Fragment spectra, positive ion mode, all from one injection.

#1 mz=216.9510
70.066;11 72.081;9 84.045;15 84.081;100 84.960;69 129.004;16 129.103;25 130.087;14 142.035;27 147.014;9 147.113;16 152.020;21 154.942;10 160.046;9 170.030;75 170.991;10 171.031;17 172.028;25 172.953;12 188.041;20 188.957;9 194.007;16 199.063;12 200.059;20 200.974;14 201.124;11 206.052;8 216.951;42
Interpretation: No confident formula. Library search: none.

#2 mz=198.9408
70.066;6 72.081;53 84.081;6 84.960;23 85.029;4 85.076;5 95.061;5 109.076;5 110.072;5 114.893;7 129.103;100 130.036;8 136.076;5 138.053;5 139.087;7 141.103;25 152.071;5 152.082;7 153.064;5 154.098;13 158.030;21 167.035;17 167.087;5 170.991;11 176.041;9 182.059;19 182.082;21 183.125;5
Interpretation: No confident formula. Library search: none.

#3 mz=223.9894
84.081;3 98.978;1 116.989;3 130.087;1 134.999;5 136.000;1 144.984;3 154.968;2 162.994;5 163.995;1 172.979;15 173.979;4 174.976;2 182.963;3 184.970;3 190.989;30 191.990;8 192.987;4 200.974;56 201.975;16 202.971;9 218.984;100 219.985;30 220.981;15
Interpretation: Likely metal adduct ion. Confidence 0.58.

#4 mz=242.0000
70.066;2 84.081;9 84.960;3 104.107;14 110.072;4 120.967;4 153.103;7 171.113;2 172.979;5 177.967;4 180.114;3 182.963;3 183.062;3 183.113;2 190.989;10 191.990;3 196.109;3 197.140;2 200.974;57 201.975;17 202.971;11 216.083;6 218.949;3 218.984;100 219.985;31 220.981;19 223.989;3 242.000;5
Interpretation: No confident formula. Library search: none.

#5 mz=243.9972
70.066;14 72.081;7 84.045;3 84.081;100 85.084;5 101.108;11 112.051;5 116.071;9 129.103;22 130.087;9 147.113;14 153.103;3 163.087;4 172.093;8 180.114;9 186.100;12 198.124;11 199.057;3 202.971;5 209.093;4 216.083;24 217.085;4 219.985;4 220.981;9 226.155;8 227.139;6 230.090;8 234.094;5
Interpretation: No confident formula. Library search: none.

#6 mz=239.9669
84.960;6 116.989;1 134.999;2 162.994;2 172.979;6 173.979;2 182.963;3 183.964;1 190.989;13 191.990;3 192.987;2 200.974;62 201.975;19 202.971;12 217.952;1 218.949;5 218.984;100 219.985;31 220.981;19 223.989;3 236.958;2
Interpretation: Likely inorganic or metal-containing ion. Confidence 0.80.

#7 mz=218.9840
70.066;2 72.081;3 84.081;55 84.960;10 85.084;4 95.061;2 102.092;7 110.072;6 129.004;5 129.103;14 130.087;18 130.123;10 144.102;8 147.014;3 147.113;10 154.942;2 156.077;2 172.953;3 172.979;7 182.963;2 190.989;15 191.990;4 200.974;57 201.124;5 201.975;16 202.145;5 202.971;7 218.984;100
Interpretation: Ion formula probably C7H4N2NaO3S+. This spectrum alone may not be enough to confirm it.

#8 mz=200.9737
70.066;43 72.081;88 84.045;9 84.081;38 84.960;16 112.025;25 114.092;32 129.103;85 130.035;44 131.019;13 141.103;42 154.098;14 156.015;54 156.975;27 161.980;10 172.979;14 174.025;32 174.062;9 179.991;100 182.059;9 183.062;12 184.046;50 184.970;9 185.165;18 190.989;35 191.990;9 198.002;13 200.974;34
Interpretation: Mass differences fit CO to 172.979. No confident formula. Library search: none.

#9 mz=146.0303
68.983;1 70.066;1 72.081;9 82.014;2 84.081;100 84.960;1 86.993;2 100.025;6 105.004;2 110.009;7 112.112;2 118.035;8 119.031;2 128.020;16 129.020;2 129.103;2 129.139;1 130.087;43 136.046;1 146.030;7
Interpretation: Likely magnesium adduct ion: MgC3H8NO4+. Confidence 0.67.

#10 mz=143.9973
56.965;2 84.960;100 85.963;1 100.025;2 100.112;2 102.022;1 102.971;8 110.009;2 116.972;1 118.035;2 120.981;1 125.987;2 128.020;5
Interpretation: Likely calcium adduct ion: CaC4H5N2Na+. Confidence 0.80.

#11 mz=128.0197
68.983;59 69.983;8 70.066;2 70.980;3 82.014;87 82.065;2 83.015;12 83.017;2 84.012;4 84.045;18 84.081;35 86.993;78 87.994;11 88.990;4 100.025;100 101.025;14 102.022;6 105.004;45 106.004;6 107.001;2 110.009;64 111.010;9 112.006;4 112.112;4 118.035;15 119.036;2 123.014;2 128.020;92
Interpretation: Likely magnesium adduct ion: MgC3H6NO3+. Confidence 0.92.

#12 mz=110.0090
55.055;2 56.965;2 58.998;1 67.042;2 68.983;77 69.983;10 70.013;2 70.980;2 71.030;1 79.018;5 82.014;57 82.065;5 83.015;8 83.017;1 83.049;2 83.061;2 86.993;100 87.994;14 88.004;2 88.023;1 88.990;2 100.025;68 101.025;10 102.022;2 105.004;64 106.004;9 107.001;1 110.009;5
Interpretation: Likely magnesium adduct ion: MgC3H4NO2+. Confidence 0.96.

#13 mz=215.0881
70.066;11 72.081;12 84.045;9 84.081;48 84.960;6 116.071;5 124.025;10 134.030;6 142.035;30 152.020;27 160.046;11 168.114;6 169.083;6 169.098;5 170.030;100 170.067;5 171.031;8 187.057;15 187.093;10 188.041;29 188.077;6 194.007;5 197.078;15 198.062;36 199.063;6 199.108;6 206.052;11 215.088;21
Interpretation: Mass differences fit NH3 to 198.062, H2O to 197.078, C2H4 to 187.057, C2H7N to 170.030. No confident formula. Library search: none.

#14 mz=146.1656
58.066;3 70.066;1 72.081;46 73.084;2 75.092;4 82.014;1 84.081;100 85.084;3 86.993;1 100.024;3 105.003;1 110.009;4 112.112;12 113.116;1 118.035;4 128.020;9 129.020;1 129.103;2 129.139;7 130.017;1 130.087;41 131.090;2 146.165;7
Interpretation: spermidine, NCCCCNCCCN; C7H19N3, [M+H]+. No standard was run. Much of the strong signal is not assigned to this ion.

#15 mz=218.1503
70.066;5 [C4H8N+ (C5H12N2O3 lost)] 72.081;38 [C4H10N+ (C5H10N2O3 lost)] 84.045;13 [C4H6NO+ (C5H14N2O2 lost)] 84.081;100 [C5H10N+ (C4H10N2O3 lost)] 85.084;6 90.055;14 [C3H8NO2+ (C6H12N2O lost)] 102.055;4 [C4H8NO2+ (C5H12N2O lost)] 110.072;9 [C5H8N3+ (C4H12O3 lost)] 128.071;4 129.004;9 129.103;22 [C6H13N2O+ (C3H7NO2 lost)] 130.050;6 [C5H8NO3+ (C4H12N2 lost)] 130.087;47 [C6H12NO2+ (C3H8N2O lost)] 130.123;9 [C7H16NO+ (C2H4N2O2 lost)] 144.102;11 [C7H14NO2+ (C2H6N2O lost)] 147.113;17 [C6H15N2O2+ (C3H5NO lost)] 148.061;19 155.082;4 [C7H11N2O2+ (C2H9NO lost)] 156.102;4 [C8H14NO2+ (CH6N2O lost)] 158.081;3 159.014;4 186.088;4 200.104;3 200.974;11 201.088;9 201.124;10 [C9H17N2O3+ (NH3 lost)] 202.109;5 218.150;13 [C9H20N3O3+ (precursor)]
Interpretation: Ion formula probably C9H20N3O3+. This spectrum alone may not be enough to confirm it. Confidence 0.84.

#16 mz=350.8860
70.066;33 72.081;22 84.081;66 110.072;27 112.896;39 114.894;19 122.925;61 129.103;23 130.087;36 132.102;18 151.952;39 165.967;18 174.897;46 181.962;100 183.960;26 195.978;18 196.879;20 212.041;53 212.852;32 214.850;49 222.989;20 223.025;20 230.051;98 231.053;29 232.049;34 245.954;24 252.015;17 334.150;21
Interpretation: Fragments with one fitting formula: 132.102 C6H14NO2+, 130.087 C6H12NO2+, 129.103 C6H13N2O+, 110.072 C5H8N3+, 84.081 C5H10N+, 72.081 C4H10N+, 70.066 C4H8N+. Commonly read as 110.072 (histidine immonium), 84.081 (lysine or pipecolate immonium), 70.066 (proline immonium), though other structures fit. No confident formula. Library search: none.

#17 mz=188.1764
60.081;9 [C3H10N+ (C6H12N2O lost)] 70.066;9 [C4H8N+ (C5H14N2O lost)] 72.081;64 [C4H10N+ (C5H12N2O lost)] 84.045;4 [C4H6NO+ (C5H16N2 lost)] 84.081;100 [C5H10N+ (C4H12N2O lost)] 85.065;4 [C5H9O+ (C4H13N3 lost)] 100.076;29 [C5H10NO+ (C4H12N2 lost)] 112.076;6 114.092;6 [C6H12NO+ (C3H10N2 lost)] 116.071;6 117.103;4 126.092;21 127.087;5 128.071;16 129.103;87 [C6H13N2O+ (C3H9N lost)] 130.087;57 142.087;9 144.015;11 144.102;5 147.113;17 153.103;6 156.886;6 162.025;5 171.113;8 171.149;17 [C9H19N2O+ (NH3 lost)] 172.097;10 173.093;5 188.176;16 [C9H22N3O+ (precursor)]
Interpretation: [M+H]+ of C9H21N3O; best candidate, uncertain: N1-Acetylspermidine, CC(=O)NCCCNCCCCN. Confidence 0.65.
Possible structures for C9H21N3O [M+H]+ (probability): N1-Acetylspermidine, CC(=O)NCCCNCCCCN, p=65%; N8-Acetylspermidine, CC(=O)NCCCCNCCCN, p=3%; something else, p=32%

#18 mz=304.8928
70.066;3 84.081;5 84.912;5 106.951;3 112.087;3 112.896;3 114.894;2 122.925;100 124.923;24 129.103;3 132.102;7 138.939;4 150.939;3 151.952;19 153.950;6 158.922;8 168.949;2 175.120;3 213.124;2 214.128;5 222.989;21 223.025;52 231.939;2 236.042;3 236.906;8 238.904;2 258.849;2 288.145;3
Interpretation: Likely inorganic or metal-containing ion. Confidence 0.80.

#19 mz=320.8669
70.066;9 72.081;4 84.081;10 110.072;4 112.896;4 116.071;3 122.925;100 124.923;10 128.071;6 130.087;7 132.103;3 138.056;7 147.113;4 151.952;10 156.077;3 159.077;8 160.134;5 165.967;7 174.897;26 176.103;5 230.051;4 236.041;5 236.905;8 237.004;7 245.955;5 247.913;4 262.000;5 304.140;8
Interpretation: Fragments with one fitting formula: 84.081 C5H10N+, 70.066 C4H8N+. No confident formula. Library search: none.
